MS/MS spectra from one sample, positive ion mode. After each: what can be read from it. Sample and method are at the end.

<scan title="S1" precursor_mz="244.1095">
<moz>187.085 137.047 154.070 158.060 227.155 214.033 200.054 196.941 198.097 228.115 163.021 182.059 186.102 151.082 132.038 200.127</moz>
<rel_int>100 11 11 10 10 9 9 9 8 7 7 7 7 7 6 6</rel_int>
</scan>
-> Candidate ion formulas, none certain: C13H14N3O2+ 0.16. Retention time: 2.5 min.

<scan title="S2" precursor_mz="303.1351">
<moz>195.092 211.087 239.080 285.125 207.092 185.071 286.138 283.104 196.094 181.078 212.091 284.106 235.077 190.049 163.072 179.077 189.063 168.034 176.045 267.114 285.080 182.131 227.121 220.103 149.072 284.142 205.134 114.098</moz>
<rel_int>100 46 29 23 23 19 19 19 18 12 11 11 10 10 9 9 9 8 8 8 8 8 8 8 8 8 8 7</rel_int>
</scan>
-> Mass differences fit H2O to 285.125. Candidate ion formulas, none certain: C16H19N2O4+ 0.27. Retention time: 2.4 min.

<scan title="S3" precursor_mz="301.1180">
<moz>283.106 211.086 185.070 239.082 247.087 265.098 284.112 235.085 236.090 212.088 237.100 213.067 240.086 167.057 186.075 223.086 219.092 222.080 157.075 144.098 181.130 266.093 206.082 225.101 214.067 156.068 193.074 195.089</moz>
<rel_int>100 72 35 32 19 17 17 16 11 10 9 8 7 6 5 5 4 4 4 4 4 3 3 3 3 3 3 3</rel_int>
<annotation>"C16H15N2O3+ (loss of H2O)" "C13H11N2O+ (loss of C3H6O3)" "C11H9N2O+ (loss of C5H8O3)" "C14H11N2O2+ (loss of C2H6O2)" "C16H11N2O+ (loss of 3 H2O)" "C16H13N2O2+ (loss of 2 H2O)" "" "C15H11N2O+ (loss of CH6O3)" "C12H14NO4+ (loss of C4H3N)" "" "C15H13N2O+ (loss of CH2O2 + H2O)" "" "" "" "" "C14H11N2O+ (loss of C2H6O3)" "C15H11N2+ (loss of CH6O4)" "" "" "" "" "" "" "" "" "" "" ""</annotation>
</scan>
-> Tentatively 3,4,5-trihydroxy-1-(9H-pyrido[3,4-b]indol-1-yl)pentan-1-one, O=C(CC(O)C(O)CO)c1nccc2c1[nH]c1ccccc12 (C16H16N2O4, [M+H]+). Likely class: Harmala alkaloids. Estimated probability 0.61. Retention time: 2.8 min.
Chance of each structure for C16H16N2O4 [M+H]+: 3,4,5-trihydroxy-1-(9H-pyrido[3,4-b]indol-1-yl)pentan-1-one, O=C(CC(O)C(O)CO)c1nccc2c1[nH]c1ccccc12, p=0.61 | 3,4,5-trihydroxy-2-(9H-pyrido[3,4-b]indol-1-yl)pentanal, O=CC(c1nccc2c1[nH]c1ccccc12)C(O)C(O)CO, p=0.03 | other, p=0.36

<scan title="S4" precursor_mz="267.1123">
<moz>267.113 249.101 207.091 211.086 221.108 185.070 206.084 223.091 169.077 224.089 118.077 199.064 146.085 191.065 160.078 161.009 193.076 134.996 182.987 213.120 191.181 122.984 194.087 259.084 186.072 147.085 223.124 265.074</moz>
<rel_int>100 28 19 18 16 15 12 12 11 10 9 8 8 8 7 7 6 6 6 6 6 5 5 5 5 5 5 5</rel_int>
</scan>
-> C16H15N2O2+; most likely C16H14N2O2 as [M+H]+. No structure assigned. Retention time: 2.7 min.

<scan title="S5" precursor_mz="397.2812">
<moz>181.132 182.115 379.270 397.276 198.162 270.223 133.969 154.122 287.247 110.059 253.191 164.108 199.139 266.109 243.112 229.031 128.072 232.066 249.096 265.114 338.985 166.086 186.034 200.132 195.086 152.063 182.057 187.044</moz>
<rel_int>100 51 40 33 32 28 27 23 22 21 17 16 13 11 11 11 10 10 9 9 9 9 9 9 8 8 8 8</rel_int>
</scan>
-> Mass differences fit H2O to 379.270. Candidate ion formulas, none certain: C20H37N4O4+ 0.17. Retention time: 3.0 min.

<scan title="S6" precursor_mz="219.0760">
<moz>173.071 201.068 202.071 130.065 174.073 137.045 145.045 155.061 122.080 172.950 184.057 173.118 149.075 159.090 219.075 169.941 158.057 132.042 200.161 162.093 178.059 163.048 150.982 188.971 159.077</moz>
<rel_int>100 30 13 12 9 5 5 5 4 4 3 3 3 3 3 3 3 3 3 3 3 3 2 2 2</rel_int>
<annotation>"C10H9N2O+ (loss of CH2O2)" "" "" "C9H8N+ (loss of C2H3NO3)" "" "" "" "C10H7N2+ (loss of CH2O2 + H2O)" "" "" "" "" "" "" "C11H11N2O3+ precursor" "" "" "" "" "" "" "" "" "" ""</annotation>
</scan>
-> Tentative composition C11H11N2O3+. The call may need more than this one scan. Estimated probability 0.62. Retention time: 2.5 min.

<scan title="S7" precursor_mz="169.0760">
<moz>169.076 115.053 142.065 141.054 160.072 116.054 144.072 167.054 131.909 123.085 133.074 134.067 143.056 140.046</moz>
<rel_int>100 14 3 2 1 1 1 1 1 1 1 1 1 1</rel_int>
<annotation>"C11H9N2+ precursor" "C9H7+ (loss of C2H2N2)" "C10H8N+ (loss of HCN)" "" "" "" "" "" "" "" "" "" "" ""</annotation>
</scan>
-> Tentatively Norharman, c1ccc2c(c1)[nH]c1cnccc12 (C11H8N2, [M+H]+). Likely class: Indoles and derivatives. A better scan would help confirm this. Estimated probability 0.58. Retention time: 2.5 min.
Chance of each structure for C11H8N2 [M+H]+: Norharman, c1ccc2c(c1)[nH]c1cnccc12, p=0.58 | Carboline, c1ccc2c(c1)[nH]c1ncccc12, p=0.04 | other, p=0.38

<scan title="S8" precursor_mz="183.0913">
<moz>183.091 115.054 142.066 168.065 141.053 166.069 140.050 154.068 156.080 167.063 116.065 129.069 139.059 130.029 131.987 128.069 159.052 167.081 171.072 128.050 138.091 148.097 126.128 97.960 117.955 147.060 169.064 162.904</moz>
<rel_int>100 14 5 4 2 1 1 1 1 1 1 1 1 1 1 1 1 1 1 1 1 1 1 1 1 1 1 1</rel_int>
<annotation>"C12H11N2+ precursor" "C9H7+ (loss of C3H4N2)" "C10H8N+ (loss of C2H3N)" "" "" "" "C10H6N+ (loss of C2H5N)" "" "C11H10N+ (loss of HCN)" "" "" "C10H9+ (loss of C2H2N2)" "" "" "" "" "" "" "" "C9H6N+ (loss of C3H5N)" "" "" "" "" "" "" "" ""</annotation>
</scan>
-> Tentative composition C12H11N2+. The call may need more than this one scan. Estimated probability 0.63. Retention time: 2.8 min.

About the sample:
Sample origin: Actinomycetes
Dataset: T ISH SEVEN STRAIN MODELLING
